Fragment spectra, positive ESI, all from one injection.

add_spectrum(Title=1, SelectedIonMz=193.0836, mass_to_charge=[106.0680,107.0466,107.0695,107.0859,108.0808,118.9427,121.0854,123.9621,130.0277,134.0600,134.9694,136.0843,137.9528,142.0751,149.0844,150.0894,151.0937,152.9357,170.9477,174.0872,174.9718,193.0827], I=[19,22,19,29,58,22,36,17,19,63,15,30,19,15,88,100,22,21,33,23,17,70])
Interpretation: Fragments with one fitting formula: 107.0859 C8H11+. Formula: undetermined. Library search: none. Retention 46 s.

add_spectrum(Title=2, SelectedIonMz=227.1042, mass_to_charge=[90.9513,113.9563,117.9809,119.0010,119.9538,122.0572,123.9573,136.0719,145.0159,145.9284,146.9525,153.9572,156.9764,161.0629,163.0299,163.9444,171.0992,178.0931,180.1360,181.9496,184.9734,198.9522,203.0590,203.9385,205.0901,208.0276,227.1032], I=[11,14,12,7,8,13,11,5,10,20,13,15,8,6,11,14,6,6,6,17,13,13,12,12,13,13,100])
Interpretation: Tentative composition C13H16NaO2+. This ion alone may not settle the call. Some main peaks are unassigned, so the spectrum may be mixed. Retention 52 s.

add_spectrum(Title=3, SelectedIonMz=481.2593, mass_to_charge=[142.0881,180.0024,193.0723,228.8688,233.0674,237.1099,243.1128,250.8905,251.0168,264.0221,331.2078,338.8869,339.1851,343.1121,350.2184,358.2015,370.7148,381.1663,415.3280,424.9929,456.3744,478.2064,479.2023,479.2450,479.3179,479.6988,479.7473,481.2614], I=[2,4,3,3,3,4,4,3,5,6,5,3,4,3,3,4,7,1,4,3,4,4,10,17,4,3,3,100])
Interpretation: Tentative composition C20H42NaO11+. This ion alone may not settle the call. Retention 106 s.

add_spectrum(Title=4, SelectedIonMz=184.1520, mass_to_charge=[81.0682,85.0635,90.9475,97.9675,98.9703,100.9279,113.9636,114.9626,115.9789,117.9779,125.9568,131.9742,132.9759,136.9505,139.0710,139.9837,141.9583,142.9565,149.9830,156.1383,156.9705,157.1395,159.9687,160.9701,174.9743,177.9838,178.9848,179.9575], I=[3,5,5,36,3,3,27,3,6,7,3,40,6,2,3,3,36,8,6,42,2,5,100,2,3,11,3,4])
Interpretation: Tentative composition C10H19N2O+. The selected precursor is its M+1 isotope peak. Retention 135 s.

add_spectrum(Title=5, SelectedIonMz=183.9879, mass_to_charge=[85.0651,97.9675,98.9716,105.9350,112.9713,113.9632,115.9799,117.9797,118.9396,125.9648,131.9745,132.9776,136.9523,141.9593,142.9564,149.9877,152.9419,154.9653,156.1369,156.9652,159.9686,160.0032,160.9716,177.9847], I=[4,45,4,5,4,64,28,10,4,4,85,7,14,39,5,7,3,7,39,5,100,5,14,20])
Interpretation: Reads as inorganic or metal-containing ion. (p = 0.80). Retention 138 s.

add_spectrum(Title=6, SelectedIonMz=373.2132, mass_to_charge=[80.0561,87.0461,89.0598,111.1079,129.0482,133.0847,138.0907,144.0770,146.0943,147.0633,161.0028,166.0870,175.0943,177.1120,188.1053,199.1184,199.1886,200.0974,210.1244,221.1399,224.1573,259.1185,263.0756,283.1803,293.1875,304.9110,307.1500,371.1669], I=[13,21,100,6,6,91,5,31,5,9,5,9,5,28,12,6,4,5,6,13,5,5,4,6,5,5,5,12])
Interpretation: Likely magnesium adduct ion: MgC11H33N4O8+. (p = 0.58). Retention 160 s.

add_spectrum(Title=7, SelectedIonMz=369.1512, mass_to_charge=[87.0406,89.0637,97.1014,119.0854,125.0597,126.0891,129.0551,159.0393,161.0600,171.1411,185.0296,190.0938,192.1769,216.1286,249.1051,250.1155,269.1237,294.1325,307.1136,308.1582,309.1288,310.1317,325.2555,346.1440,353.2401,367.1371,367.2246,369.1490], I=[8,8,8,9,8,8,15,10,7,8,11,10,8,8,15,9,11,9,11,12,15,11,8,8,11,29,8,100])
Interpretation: Tentative composition C16H26NaO8+. A better scan would help confirm this. Retention 181 s.

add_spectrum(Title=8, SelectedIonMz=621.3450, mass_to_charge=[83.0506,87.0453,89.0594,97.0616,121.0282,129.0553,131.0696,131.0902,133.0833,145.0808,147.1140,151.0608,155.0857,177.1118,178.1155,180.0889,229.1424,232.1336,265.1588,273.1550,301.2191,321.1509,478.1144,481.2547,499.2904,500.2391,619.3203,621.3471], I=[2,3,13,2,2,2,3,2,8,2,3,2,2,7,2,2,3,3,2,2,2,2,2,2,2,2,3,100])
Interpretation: Fragments with one fitting formula: 155.0857 C12H11+, 89.0594 C4H9O2+. Formula: undetermined. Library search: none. Retention 183 s.

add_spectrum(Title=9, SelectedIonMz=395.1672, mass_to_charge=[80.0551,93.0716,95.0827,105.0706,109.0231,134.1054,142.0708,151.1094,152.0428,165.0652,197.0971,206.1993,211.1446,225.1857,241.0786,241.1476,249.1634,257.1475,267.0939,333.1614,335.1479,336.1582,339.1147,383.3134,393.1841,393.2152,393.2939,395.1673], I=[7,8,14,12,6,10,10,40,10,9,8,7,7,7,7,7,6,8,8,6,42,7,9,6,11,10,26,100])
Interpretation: Tentative composition C18H28NaO8+. Retention 207 s.

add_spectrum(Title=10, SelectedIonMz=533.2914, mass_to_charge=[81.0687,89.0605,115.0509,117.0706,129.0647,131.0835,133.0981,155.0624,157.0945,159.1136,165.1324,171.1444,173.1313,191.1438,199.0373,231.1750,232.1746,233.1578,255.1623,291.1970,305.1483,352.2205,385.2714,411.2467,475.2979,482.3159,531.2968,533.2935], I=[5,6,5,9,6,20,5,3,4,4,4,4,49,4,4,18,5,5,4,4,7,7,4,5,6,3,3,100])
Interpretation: Fragments with one fitting formula: 173.1313 C13H17+, 129.0647 C5H9N2O2+. Formula: undetermined. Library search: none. Retention 215 s.

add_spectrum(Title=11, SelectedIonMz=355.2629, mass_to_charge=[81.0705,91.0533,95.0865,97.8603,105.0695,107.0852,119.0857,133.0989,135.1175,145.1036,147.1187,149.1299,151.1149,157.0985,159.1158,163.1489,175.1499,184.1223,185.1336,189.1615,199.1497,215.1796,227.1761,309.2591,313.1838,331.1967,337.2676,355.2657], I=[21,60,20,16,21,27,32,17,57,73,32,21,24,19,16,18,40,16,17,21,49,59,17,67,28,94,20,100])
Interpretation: Fragments with one fitting formula: 159.1158 C12H15+, 119.0857 C9H11+, 107.0852 C8H11+, 105.0695 C8H9+, 91.0533 C7H7+, 81.0705 C6H9+. Formula: undetermined. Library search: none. Retention 227 s.

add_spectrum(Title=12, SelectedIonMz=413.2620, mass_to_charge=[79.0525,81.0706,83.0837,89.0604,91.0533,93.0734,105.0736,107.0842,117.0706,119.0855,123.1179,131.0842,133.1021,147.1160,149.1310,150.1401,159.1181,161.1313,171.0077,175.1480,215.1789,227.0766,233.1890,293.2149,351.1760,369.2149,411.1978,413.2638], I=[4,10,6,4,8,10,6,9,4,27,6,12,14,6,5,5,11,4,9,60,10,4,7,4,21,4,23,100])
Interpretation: Fragments with one fitting formula: 161.1313 C12H17+, 147.1160 C11H15+, 119.0855 C9H11+, 91.0533 C7H7+, 89.0604 C4H9O2+, 81.0706 C6H9+. Formula: undetermined. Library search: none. Retention 228 s.

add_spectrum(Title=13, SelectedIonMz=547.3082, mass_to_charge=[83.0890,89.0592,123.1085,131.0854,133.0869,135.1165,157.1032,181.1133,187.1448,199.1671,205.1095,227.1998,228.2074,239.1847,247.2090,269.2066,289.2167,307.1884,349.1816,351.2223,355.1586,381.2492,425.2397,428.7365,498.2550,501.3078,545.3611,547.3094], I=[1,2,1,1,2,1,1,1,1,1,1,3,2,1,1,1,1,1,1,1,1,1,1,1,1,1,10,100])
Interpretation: Fragments with one fitting formula: 135.1165 C10H15+, 131.0854 C10H11+, 89.0592 C4H9O2+. Formula: undetermined. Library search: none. Retention 228 s.

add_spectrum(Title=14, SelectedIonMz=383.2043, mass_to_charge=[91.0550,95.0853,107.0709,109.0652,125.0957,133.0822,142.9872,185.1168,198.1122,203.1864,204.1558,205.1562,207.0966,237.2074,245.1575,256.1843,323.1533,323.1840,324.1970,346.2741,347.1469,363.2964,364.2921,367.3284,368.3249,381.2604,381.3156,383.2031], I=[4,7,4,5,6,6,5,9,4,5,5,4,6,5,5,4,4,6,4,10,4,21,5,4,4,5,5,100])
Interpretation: Fragments with one fitting formula: 109.0652 C7H9O+, 107.0709 C4H11O3+, 95.0853 C7H11+. Formula: undetermined. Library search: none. Retention 233 s.

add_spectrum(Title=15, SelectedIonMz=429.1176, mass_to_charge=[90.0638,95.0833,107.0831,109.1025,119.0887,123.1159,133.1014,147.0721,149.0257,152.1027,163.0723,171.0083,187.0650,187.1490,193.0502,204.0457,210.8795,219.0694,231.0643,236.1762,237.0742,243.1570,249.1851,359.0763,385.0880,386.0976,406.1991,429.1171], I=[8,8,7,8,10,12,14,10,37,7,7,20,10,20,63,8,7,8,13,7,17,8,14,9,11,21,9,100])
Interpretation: Tentative composition C22H21O9+. Retention 235 s.

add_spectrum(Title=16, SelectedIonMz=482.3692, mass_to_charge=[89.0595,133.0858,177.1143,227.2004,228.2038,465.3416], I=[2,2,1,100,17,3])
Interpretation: [M+NH4]+ of C24H48O8; probably CCCCCCCCCCCC(=O)OCCOCCOCCOCCOCCOCCO or a near isomer. Class: Fatty Acyls. (p = 0.77). Retention 283 s.
Chance of each structure for C24H48O8 [M+NH4]+: CCCCCCCCCCCC(=O)OCCOCCOCCOCCOCCOCCO, p=0.77; none of these, p=0.23
Assigned peaks: 227.2004 C14H27O2+

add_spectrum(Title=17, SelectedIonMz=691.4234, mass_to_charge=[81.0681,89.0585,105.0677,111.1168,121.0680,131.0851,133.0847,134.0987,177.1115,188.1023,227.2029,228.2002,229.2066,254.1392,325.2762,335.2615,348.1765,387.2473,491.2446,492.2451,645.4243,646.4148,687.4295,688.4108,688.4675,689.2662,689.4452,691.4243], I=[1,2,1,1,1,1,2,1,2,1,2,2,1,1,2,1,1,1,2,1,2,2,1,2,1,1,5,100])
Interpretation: Fragments with one fitting formula: 131.0851 C10H11+, 111.1168 C8H15+, 89.0585 C4H9O2+. Formula: undetermined. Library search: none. Retention 296 s.

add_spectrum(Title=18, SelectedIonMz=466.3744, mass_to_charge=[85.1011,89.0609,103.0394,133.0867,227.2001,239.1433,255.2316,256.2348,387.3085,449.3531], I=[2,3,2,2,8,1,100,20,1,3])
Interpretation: Tentatively CCCCCCCCCCCCCC(=O)OCCOCCOCCOCCOCCO or a related isomer (C24H48O7, [M+NH4]+). (p = 0.67). Retention 327 s.
Chance of each structure for C24H48O7 [M+NH4]+: CCCCCCCCCCCCCC(=O)OCCOCCOCCOCCOCCO, p=0.67; none of these, p=0.33
Assigned peaks: 227.2001 C14H27O2+; 255.2316 C16H31O2+

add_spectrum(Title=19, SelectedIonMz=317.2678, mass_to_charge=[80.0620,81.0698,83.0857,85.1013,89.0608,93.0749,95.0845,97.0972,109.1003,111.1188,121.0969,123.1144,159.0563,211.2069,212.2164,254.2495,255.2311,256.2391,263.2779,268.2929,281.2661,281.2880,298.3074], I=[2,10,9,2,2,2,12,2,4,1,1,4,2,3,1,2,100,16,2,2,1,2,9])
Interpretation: [M+H]+ of C18H36O4; probably 2-(2-hydroxyethoxy)ethyl tetradecanoate, CCCCCCCCCCCCCC(=O)OCCOCCO or a near isomer. Class: Fatty Acyls. (p = 0.73). Retention 344 s.
Chance of each structure for C18H36O4 [M+H]+: 2-(2-hydroxyethoxy)ethyl tetradecanoate, CCCCCCCCCCCCCC(=O)OCCOCCO, p=0.73; none of these, p=0.27
Assigned peaks: 81.0698 C6H9+; 83.0857 C6H11+; 95.0845 C7H11+; 255.2311 C16H31O2+

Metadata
Organism or sample type: Homo sapiens
Instrument: maXis
Run details: extract: 90% ethanol; material: feces (swab extract); method: RP C18 LC-MS/MS positive, maXis qTOF
Dataset: AMG 500 antibiotics 09222016
